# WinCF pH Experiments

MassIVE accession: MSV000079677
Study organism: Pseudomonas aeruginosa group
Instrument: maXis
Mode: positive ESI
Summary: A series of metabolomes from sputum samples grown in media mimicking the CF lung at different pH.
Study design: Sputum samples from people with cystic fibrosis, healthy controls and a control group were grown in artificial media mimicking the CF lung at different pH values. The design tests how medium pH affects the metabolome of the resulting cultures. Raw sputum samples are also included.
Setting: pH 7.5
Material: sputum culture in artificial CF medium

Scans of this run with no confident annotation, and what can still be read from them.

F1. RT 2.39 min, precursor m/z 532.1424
* 95.0250 / 12
* 99.0466 / 12
* 112.0500 / 100 <C4H6N3O+>
* 127.0469 / 17
* 127.1244 / 12
* 152.0568 / 22 <C5H6N5O+>
* 161.0139 / 10
* 171.0738 / 13 <C5H9N5O2+•>
* 246.1399 / 11
* 254.1153 / 13
* 259.8990 / 12
* 262.0987 / 10
* 272.0517 / 11
* 319.0145 / 11
* 354.0643 / 10
* 431.0122 / 10
* 435.9952 / 11
* 453.2505 / 11
What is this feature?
Ion C19H27N5O11P+, likely [M+H]+ of C19H26N5O11P; structure open.
Ranked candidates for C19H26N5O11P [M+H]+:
- Cc1cn(C2CC(OP(=O)(O)OCC3OC(n4ccc(N)nc4=O)CC3O)C(CO)O2)c(=O)[nH]c1=O: 0.38
- Cc1cn(C2CC(O)C(COP(=O)(O)OC3CC(n4ccc(N)nc4=O)OC3CO)O2)c(=O)[nH]c1=O: 0.16
- Cc1cn(C2CC(OP(=O)(O)OC3CC(n4ccc(N)nc4=O)OC3CO)C(CO)O2)c(=O)[nH]c1=O: 0.05
- Cc1c2n(c(=O)[nH]c1=O)COC(CO)(COP(=O)(O)OC1CC(n3ccc(N)nc3=O)OC1CO)C2: 0.04
- not listed: 0.37

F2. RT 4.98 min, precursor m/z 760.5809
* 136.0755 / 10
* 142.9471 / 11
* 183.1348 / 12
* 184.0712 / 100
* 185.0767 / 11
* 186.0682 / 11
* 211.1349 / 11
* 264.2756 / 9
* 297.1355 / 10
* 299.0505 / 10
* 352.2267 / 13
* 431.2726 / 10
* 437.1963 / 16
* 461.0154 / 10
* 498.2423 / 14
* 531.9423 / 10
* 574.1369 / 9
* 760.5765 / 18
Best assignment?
Tentative composition C42H83NO8P+.

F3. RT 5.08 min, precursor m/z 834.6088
* 184.0752 / 12 <C12H10NO+>
* 269.1550 / 9 <C18H21O2+>
* 277.3430 / 9
* 323.3003 / 9
* 337.2547 / 11
* 355.2643 / 39 <C24H35O2+>
* 356.2674 / 12
* 373.2719 / 100 <C24H37O3+>
* 374.2755 / 61
* 391.2874 / 33 <C27H37NO+•>
* 392.2893 / 10
* 423.1684 / 16
* 426.3196 / 69 <C24H44NO5+>
* 426.3820 / 11
* 427.3268 / 24
* 428.3360 / 9 <C24H46NO5+>
* 431.2815 / 9
* 437.1928 / 19 <C26H29O6+>
What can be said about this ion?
Tentative composition C48H84NO10+.

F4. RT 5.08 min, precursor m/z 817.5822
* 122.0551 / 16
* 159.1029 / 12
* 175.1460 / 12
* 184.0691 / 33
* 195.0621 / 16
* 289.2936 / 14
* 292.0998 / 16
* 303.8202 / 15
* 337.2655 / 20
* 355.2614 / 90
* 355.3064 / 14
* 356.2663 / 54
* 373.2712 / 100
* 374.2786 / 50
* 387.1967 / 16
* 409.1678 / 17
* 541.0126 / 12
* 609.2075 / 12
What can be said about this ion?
Composition C48H81O10+; not identified further.

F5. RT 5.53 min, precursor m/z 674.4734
* 105.0559 / 4
* 119.0845 / 6 <C9H11+>
* 135.0783 / 4
* 176.0624 / 3
* 184.0734 / 20 <C5H15NO4P+>
* 185.0731 / 7
* 272.9935 / 3
* 288.2887 / 100 <C17H38NO2+>
* 289.2919 / 15
* 290.2912 / 6
* 313.1763 / 3
* 336.0396 / 4
* 425.1311 / 4
* 437.1902 / 9
* 438.1958 / 6
* 439.1706 / 3
* 482.9034 / 3
* 491.1064 / 3
Annotation?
Likely the lipid PC 28:2 (C36H68NO8P, [M+H]+). A better scan would help confirm this.

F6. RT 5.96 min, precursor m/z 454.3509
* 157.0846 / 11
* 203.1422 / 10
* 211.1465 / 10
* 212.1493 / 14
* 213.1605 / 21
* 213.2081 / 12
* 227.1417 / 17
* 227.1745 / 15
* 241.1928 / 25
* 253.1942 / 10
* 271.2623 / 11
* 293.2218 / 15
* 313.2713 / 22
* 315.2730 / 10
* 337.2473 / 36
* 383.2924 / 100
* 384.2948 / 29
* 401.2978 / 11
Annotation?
Tentative composition C26H48NO5+. A better scan would help confirm this.

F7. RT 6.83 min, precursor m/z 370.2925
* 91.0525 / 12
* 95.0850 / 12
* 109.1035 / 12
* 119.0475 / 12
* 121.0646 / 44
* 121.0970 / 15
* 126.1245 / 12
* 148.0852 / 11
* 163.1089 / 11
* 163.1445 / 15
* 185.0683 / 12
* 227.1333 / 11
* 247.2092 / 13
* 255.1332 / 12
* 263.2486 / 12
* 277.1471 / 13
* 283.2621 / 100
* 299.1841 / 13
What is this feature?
Low-mass fragments fit 95.0850 C7H11+.

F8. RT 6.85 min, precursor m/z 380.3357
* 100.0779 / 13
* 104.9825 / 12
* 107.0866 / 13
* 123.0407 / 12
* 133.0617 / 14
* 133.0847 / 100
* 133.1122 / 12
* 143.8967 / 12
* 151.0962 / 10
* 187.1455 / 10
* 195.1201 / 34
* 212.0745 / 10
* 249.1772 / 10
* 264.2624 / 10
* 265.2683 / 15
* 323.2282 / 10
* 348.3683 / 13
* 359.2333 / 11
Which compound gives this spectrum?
Tentative composition C20H46NO5+. Much of the strong signal is not assigned to this ion.

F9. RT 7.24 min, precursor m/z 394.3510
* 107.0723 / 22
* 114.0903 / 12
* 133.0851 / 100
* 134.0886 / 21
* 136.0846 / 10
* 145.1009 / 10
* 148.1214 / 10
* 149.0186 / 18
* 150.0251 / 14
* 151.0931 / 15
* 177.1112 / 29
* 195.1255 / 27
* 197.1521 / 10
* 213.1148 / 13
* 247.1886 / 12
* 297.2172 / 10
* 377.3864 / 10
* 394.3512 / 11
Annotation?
Low-mass fragments fit 145.1009 C11H13+.

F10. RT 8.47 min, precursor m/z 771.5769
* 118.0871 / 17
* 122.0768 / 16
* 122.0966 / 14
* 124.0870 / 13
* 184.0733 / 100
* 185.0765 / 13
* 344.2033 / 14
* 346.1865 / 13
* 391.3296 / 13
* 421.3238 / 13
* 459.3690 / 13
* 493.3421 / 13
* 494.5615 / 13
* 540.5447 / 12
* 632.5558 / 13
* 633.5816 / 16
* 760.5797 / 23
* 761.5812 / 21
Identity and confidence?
Low-mass fragments fit 122.0966 C8H12N+, 118.0871 C5H12NO2+.

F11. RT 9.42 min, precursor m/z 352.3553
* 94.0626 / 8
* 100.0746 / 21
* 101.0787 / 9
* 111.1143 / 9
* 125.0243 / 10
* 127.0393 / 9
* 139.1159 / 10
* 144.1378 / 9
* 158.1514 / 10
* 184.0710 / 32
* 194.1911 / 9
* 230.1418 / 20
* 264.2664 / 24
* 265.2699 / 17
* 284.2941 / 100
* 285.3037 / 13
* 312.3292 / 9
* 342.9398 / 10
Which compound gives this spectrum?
Low-mass fragments fit 127.0393 C6H7O3+.

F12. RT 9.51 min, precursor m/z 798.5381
* 84.8793 / 5
* 117.0931 / 6
* 162.9545 / 17
* 184.0719 / 100
* 184.1035 / 6
* 185.0704 / 11
* 297.8284 / 5
* 317.2211 / 5 <C15H35NaO3P+>
* 323.1983 / 5
* 433.3147 / 5
* 439.8729 / 5
* 480.5092 / 5
* 520.5023 / 5
* 537.5369 / 6
* 738.5600 / 5
* 739.4662 / 10 <C42H69NaO7P+>
* 795.5513 / 6
* 798.5465 / 10 <C45H78NNaO7P+ precursor>
Identity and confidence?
Tentative composition C45H78NNaO7P+. Another ion of the same compound would help confirm this.

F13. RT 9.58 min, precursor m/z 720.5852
* 125.0040 / 6
* 171.0994 / 7
* 184.0719 / 100 <C5H15NO4P+>
* 184.1066 / 6
* 185.0744 / 13
* 238.1255 / 5
* 361.2662 / 5
* 427.0999 / 5
* 495.5654 / 7
* 498.5027 / 5
* 576.5097 / 5 <C33H71NO4P+>
* 579.5316 / 10 <C37H71O4+>
* 583.4942 / 5
* 606.5393 / 6
* 666.4854 / 6
* 718.5824 / 6
* 718.8076 / 10
* 720.5767 / 5
What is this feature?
A weak lead: PC O-32:0, C40H82NO7P, [M+H]+. A better scan would help confirm this.

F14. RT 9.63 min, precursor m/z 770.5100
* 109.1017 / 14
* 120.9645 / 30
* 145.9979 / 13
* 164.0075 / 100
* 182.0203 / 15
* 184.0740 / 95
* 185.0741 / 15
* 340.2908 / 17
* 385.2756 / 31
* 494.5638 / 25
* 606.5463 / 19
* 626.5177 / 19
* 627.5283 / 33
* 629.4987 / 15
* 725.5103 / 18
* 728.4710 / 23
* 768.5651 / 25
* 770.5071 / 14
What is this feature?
Low-mass fragments fit 109.1017 C8H13+.

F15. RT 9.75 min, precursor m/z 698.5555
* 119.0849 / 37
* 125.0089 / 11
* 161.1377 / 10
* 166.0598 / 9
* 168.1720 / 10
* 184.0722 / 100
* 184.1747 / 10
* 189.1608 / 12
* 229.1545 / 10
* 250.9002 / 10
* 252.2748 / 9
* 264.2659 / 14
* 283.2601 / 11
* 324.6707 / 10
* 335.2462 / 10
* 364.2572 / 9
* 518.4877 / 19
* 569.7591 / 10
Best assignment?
Low-mass fragments fit 119.0849 C9H11+.

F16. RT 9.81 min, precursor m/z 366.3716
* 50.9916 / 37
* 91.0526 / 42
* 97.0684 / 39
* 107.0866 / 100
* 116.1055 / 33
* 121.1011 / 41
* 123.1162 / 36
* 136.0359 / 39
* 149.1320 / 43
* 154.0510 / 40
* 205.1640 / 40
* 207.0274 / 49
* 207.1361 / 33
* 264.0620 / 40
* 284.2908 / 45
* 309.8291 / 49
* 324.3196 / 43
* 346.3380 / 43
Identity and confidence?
Low-mass fragments fit 149.1320 C11H17+, 123.1162 C9H15+, 121.1011 C9H13+.

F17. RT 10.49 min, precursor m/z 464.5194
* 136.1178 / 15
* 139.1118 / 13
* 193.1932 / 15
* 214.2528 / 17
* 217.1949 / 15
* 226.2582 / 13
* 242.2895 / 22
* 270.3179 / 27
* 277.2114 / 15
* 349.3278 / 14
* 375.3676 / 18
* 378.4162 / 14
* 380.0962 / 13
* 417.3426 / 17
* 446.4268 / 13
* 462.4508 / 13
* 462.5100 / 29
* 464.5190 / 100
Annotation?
Tentative composition C32H66N+. A better scan would help confirm this. Much of the strong signal is not assigned to this ion.

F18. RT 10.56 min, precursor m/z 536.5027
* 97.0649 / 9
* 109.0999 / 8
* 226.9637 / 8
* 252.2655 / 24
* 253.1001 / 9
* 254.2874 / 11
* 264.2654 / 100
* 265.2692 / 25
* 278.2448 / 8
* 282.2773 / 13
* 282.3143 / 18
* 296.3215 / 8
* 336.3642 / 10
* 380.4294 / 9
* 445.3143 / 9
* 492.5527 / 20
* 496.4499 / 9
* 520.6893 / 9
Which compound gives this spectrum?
Composition C34H66NO3+; not identified further. A better scan would help confirm this. Much of the strong signal is not assigned to this ion.

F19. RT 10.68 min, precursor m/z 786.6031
* 115.0738 / 5
* 124.0841 / 5
* 125.0074 / 5
* 146.9800 / 9
* 184.0729 / 100 <C5H15NO4P+>
* 184.1185 / 6
* 184.2048 / 5 <C12H26N+>
* 185.0751 / 6
* 186.0775 / 9
* 255.1185 / 5
* 284.2652 / 5
* 361.2758 / 5
* 508.5756 / 6
* 510.5647 / 23
* 511.5656 / 5
* 536.6396 / 5
* 724.4911 / 6
* 786.5951 / 15 <C44H85NO8P+ precursor>
Identity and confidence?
Composition C44H85NO8P+; not identified further. Class: Glycerophospholipids. A better scan would help confirm this.

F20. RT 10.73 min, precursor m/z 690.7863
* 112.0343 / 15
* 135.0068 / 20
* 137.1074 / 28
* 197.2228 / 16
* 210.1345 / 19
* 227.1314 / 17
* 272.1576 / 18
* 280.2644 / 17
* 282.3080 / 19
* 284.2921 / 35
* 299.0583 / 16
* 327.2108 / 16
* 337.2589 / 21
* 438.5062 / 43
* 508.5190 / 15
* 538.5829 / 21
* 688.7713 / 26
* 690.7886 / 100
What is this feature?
Tentative composition C48H100N+. Much of the strong signal is not assigned to this ion.

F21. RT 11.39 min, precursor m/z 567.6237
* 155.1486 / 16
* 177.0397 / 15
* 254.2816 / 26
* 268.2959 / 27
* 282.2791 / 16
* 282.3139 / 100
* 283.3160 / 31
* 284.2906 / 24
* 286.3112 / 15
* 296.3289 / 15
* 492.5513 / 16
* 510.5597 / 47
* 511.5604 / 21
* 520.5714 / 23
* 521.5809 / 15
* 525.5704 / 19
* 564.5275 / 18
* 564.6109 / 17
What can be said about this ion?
Mass differences fit C2H6O to 521.5809.

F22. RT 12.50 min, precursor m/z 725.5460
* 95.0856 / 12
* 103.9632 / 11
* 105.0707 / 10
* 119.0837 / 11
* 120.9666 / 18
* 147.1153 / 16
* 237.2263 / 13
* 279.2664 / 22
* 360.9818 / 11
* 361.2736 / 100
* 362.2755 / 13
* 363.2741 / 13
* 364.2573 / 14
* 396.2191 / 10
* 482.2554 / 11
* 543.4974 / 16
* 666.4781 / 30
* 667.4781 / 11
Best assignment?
Low-mass fragments fit 105.0707 C8H9+, 95.0856 C7H11+.

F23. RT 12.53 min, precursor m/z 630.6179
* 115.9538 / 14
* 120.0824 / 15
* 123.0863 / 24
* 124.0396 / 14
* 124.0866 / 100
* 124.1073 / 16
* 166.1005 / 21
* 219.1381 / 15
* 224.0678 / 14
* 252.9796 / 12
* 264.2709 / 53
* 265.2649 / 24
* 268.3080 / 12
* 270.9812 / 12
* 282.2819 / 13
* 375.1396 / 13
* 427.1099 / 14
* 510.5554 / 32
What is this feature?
Composition C42H80NO2+; not identified further. A better scan would help confirm this. Much of the strong signal is not assigned to this ion.

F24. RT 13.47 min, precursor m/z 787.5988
* 48.9613 / 16
* 122.0594 / 11 <C7H8NO+>
* 125.9974 / 12
* 136.0709 / 11
* 184.0719 / 100 <C5H15NO4P+>
* 196.0376 / 11 <C5H11NO5P+>
* 212.0834 / 11
* 221.1137 / 11 <C8H17N2O5+>
* 313.2714 / 11 <C19H37O3+>
* 325.2114 / 16
* 340.9513 / 9
* 392.6641 / 16
* 601.5480 / 11
* 626.3257 / 10
* 626.7834 / 12
* 642.8599 / 11
* 650.7918 / 17
* 692.7656 / 12
Annotation?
Tentative composition C43H84N2O8P+.
